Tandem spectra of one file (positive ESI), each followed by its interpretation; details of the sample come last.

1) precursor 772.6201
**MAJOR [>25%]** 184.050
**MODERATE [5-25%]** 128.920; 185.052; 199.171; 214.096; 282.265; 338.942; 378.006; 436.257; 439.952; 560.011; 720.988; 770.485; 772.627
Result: A weak lead: PC 36:0, C44H88NO8P, [M+H-H2O]+. RT = 4.8 min

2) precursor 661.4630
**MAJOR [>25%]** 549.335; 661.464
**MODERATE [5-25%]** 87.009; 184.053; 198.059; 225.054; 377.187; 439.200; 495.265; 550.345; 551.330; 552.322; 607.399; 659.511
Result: Ion formula probably C37H66NaO8+. This spectrum alone may not be enough to confirm it. RT = 6.7 min

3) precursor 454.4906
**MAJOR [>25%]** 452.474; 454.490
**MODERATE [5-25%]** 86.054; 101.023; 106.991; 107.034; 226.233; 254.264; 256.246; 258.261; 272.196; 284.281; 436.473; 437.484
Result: Not annotated. RT = 7.1 min

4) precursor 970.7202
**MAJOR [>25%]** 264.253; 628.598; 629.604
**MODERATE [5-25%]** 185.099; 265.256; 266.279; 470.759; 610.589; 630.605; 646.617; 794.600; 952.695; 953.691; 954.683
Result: Likely the lipid Hex2Cer 42:3;O2 (C54H99NO13, [M+H]+). RT = 5.9 min.
Annotated peaks: 646.617 C42H80NO3+ | 794.600 C42H84NO12+ (C12H16O lost) | 953.691 C54H97O13+ (NH3 lost) | 954.683 C53H96NO13+ (CH4 lost)

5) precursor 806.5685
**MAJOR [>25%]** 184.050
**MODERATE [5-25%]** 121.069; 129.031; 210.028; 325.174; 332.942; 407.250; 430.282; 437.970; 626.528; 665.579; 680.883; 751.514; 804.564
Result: Ion formula probably C46H81NO8P+. RT = 5.3 min

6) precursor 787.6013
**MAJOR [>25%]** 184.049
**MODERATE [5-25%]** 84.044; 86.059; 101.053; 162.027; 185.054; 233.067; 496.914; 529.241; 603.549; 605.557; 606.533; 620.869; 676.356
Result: Unknown. RT = 4.6 min

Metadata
Instrument: maXis
Study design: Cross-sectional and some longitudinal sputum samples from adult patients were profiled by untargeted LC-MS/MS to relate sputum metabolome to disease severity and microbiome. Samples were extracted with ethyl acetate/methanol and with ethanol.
Sample metadata: method: C18 reversed-phase, positive ESI, maXis qTOF; run type: blank
Dataset: Cross Sectional CF Sputum Samples
